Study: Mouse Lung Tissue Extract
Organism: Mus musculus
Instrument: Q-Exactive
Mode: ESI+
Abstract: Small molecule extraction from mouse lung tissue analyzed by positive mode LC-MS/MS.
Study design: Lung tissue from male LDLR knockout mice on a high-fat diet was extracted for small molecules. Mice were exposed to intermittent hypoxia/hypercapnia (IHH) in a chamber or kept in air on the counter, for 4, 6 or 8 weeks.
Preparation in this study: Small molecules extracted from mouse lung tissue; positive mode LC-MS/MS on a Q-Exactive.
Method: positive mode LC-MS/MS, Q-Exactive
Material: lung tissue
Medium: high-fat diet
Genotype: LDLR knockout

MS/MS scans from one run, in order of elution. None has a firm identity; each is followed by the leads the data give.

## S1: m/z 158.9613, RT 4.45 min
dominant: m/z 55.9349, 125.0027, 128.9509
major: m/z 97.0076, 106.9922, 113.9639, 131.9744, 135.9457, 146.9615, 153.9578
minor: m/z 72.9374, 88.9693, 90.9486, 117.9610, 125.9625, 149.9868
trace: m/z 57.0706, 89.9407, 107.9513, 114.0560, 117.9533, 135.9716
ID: Likely inorganic or metal-containing ion.

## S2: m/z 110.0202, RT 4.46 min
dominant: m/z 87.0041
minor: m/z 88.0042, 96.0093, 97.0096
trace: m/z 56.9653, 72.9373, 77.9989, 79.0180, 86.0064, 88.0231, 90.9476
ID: Reads as magnesium adduct ion (MgC2H4N3O+). A better scan would help confirm this.

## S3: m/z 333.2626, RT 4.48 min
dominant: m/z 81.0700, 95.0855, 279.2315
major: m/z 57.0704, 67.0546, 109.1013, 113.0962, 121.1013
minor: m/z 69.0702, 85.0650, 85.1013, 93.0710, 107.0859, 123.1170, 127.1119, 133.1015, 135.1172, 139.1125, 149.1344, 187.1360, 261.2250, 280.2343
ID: C18H37O5+; most likely C18H36O5 as [M+H]+. No structure assigned. Likely class: Fatty Acyls.
Fragment ions: 57.0704 C4H9+; 67.0546 C5H7+; 69.0702 C5H9+; 81.0700 C6H9+; 85.0650 C5H9O+; 85.1013 C6H13+; 93.0710 C7H9+; 95.0855 C7H11+; 107.0859 C8H11+; 109.1013 C8H13+; 113.0962 C7H13O+; 121.1013 C9H13+; 123.1170 C9H15+; 127.1119 C8H15O+; 133.1015 C10H13+; 135.1172 C10H15+; 139.1125 C9H15O+; 279.2315 C18H31O2+ (loss of 3 H2O)
Ranked candidates for C18H36O5 [M+H]+: 9,11,12-trihydroxyoctadecanoic acid, CCCCCCC(O)C(O)CC(O)CCCCCCCC(=O)O (0.09); 10,11,12-trihydroxyoctadecanoic acid, CCCCCCC(O)C(O)C(O)CCCCCCCCC(=O)O (0.06); 9,10,12-trihydroxyoctadecanoic acid, CCCCCCC(O)CC(O)C(O)CCCCCCCC(=O)O (0.05); something else (0.80)

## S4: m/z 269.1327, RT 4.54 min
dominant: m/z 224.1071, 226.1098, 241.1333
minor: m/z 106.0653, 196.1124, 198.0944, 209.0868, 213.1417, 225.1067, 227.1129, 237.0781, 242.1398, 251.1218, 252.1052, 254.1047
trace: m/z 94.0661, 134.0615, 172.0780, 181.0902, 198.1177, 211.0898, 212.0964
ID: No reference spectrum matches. No confident formula. Losses from the precursor: NH3 to 252.1052, H2O to 251.1218. Low-mass fragments fit 106.0653 C7H8N+.

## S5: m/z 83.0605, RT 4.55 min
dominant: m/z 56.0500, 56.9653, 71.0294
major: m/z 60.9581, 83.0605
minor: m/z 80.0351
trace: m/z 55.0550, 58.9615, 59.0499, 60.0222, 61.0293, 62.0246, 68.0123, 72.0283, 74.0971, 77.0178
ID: Ion formula probably C4H7N2+. A better scan would help confirm this. Some main peaks are unassigned, so the spectrum may be mixed.

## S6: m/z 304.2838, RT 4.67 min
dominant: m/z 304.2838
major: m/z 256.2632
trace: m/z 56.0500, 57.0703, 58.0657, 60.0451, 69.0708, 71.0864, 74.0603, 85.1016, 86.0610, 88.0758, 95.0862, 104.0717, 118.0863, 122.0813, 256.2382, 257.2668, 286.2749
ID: [M+H]+ of C17H37NO3; a weak lead is N,N-bis(2-hydroxyethyl)tridecan-1-amine oxide, CCCCCCCCCCCCC[N+]([O-])(CCO)CCO or something close to it.
Fragment ions: 56.0500 C3H6N+; 57.0703 C4H9+; 58.0657 C3H8N+; 69.0708 C5H9+; 71.0864 C5H11+; 74.0603 C3H8NO+; 86.0610 C4H8NO+; 88.0758 C4H10NO+; 118.0863 C5H12NO2+; 122.0813 C4H12NO3+; 256.2632 C16H34NO+ (loss of CH4O2); 286.2749 C17H36NO2+ (loss of H2O); 304.2838 precursor
Ranked candidates for C17H37NO3 [M+H]+: N,N-bis(2-hydroxyethyl)tridecan-1-amine oxide, CCCCCCCCCCCCC[N+]([O-])(CCO)CCO (0.55); something else (0.45)

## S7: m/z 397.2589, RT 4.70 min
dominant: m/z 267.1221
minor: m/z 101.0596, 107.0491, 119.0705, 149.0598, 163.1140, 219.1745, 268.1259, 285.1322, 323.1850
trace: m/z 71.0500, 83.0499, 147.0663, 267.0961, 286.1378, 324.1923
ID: [M+H]+ of C22H36O6, probably CC(C)(C)c1cc(CCC(=O)OCC(CO)(CO)CO)cc(C(C)(C)C)c1O.
Fragment ions: 71.0500 C4H7O+; 83.0499 C5H7O+; 101.0596 C5H9O2+; 107.0491 C7H7O+ hydroxybenzyl; 119.0705 C5H11O3+ from *CC(CO)(CO)CO; 149.0598 C9H9O2+; 219.1745 C15H23O+ from *Cc1cc(C(C)(C)C)c(O)c(C(C)(C)C)c1; 267.1221 C14H19O5+; 285.1322 C14H21O6+; 323.1850 C18H27O5+ (loss of C4H10O)
Ranked candidates for C22H36O6 [M+H]+: CC(C)(C)c1cc(CCC(=O)OCC(CO)(CO)CO)cc(C(C)(C)C)c1O (0.71); CC(C)(C)c1cc(CCC(=O)C(O)C(CO)(CO)CO)cc(C(C)(C)C)c1O (0.03); something else (0.26)

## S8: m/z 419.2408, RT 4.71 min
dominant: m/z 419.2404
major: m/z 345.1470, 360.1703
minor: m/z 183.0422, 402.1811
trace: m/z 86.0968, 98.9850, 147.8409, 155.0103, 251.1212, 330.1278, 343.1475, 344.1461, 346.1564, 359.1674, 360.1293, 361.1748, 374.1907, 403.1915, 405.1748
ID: The ion is C22H36NaO6+. Another ion of the same compound would help confirm this.

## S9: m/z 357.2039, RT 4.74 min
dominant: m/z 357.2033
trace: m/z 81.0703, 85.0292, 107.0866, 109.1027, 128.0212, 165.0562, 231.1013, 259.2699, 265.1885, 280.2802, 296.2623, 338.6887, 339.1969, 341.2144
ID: Ion formula probably C20H30NaO4+. Another ion of the same compound would help confirm this.

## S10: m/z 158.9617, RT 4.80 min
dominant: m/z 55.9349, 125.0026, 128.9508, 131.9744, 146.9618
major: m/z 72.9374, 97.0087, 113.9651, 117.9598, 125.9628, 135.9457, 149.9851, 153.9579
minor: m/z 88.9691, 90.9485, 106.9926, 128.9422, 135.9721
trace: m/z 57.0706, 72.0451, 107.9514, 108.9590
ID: Likely inorganic or metal-containing ion.

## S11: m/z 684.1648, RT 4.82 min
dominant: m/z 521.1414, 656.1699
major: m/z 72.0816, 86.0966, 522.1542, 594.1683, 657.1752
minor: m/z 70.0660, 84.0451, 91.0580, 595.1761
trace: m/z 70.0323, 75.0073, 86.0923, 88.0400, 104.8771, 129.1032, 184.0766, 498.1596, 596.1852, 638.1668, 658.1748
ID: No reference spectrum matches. No confident formula. Losses from the precursor: CO to 656.1699. Low-mass fragments fit 129.1032 C6H13N2O+, 88.0400 C3H6NO2+, 86.0966 C5H12N+, 84.0451 C4H6NO+, 75.0073 C2H3O3+, 72.0816 C4H10N+, 70.0660 C4H8N+. Commonly read as 86.0966 (leucine or isoleucine immonium), 70.0660 (proline immonium), though other structures fit.

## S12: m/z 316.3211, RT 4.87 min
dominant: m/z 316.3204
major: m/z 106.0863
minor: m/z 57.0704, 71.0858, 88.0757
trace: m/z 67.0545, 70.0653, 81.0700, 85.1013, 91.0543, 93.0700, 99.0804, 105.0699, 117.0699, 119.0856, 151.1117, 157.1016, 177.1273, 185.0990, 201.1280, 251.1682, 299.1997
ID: Ion formula probably C19H42NO2+. A better scan would help confirm this.
Fragment ions: 57.0704 C4H9+; 67.0545 C5H7+; 71.0858 C5H11+; 81.0700 C6H9+; 85.1013 C6H13+; 93.0700 C7H9+; 99.0804 C6H11O+; 316.3204 precursor

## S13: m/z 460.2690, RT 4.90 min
dominant: m/z 119.0857
minor: m/z 120.0890, 135.0806
trace: m/z 69.0338, 107.0855, 129.0547, 136.0840, 147.0654, 281.1380, 415.2116
ID: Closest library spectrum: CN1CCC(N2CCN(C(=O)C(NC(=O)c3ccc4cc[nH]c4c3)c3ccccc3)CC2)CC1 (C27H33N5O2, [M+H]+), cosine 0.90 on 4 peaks; too weak to name it. No confident formula. Low-mass fragments fit 119.0857 C9H11+.

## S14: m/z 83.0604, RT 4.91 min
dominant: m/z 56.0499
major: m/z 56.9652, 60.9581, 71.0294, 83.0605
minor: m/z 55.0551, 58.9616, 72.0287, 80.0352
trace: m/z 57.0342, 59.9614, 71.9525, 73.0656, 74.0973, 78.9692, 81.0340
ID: The ion is C4H7N2+. A better scan would help confirm this. Some main peaks are unassigned, so the spectrum may be mixed.

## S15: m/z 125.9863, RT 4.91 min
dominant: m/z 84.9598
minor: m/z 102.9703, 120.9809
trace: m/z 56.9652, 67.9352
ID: Reads as calcium adduct ion (CaC3H4NO2+).

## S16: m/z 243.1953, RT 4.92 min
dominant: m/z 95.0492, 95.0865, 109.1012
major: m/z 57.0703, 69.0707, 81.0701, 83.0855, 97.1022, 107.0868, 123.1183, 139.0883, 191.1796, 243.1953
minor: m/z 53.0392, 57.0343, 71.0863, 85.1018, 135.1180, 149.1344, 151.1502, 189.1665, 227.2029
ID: C14H27O3+; most likely C14H26O3 as [M+H]+. No structure assigned.
Fragment ions: 53.0392 C4H5+; 57.0343 C3H5O+; 57.0703 C4H9+; 69.0707 C5H9+; 71.0863 C5H11+; 81.0701 C6H9+; 83.0855 C6H11+; 85.1018 C6H13+; 95.0492 C6H7O+; 95.0865 C7H11+; 97.1022 C7H13+; 109.1012 C8H13+; 243.1953 precursor
Ranked candidates for C14H26O3 [M+H]+: CCCCCCCCCC(=O)OCC=CCO (in silico) (0.08); 3-oxotetradecanoic acid, CCCCCCCCCCCC(=O)CC(=O)O (0.08); 2-oxoethyl dodecanoate, CCCCCCCCCCCC(=O)OCC=O (0.03); something else (0.81)

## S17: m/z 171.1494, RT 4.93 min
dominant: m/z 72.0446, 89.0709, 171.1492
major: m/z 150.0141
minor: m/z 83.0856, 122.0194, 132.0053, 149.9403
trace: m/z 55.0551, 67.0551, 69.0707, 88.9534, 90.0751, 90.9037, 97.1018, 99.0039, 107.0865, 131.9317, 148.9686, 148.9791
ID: [M+H]+ of C9H18N2O; best candidate, uncertain: 3-Cyclohexyl-1,1-dimethylurea, CN(C)C(=O)NC1CCCCC1.
Fragment ions: 55.0551 C4H7+; 72.0446 C3H6NO+ (loss of C6H13N); 83.0856 C6H11+ (loss of C3H8N2O); 89.0709 C3H9N2O+ (loss of C6H10); 171.1492 precursor
Ranked candidates for C9H18N2O [M+H]+: 3-Cyclohexyl-1,1-dimethylurea, CN(C)C(=O)NC1CCCCC1 (0.61); something else (0.39)

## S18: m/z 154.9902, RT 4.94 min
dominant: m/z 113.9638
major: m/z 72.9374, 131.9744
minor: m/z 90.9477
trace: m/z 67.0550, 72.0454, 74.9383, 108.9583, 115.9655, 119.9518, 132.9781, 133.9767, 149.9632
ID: Likely inorganic or metal-containing ion.

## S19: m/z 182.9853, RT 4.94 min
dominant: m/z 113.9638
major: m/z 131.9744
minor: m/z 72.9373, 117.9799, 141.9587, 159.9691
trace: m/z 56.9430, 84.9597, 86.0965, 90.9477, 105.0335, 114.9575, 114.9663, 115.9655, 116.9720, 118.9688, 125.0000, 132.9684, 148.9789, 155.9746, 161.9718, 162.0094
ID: Likely inorganic or metal-containing ion.

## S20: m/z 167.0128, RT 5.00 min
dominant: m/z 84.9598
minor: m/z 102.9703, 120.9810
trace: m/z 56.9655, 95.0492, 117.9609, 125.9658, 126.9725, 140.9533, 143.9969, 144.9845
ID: Likely inorganic or metal-containing ion.

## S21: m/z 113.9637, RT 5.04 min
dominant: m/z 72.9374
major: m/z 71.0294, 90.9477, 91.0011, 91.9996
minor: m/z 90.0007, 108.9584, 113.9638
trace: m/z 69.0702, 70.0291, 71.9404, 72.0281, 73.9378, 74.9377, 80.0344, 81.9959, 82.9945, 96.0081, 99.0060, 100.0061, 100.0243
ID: Reads as iron adduct ion (FeC2H4NO+). A better scan would help confirm this.

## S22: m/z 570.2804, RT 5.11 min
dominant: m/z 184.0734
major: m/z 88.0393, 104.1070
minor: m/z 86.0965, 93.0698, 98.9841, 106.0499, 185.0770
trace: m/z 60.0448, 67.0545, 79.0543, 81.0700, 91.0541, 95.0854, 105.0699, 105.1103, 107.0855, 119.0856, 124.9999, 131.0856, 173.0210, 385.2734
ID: Tentatively the lipid LPS 22:6 (C28H44NO9P, [M+H]+).
Fragment ions: 60.0448 C2H6NO+; 67.0545 C5H7+; 79.0543 C6H7+; 81.0700 C6H9+; 86.0965 C5H12N+; 88.0393 C3H6NO2+; 91.0541 C7H7+; 93.0698 C7H9+; 95.0854 C7H11+; 98.9841 H4O4P+; 104.1070 C5H14NO+; 105.0699 C8H9+; 106.0499 C3H8NO3+; 107.0855 C8H11+; 119.0856 C9H11+; 124.9999 C2H6O4P+; 131.0856 C10H11+; 173.0210 C3H10O6P+; 184.0734 C5H15NO4P+
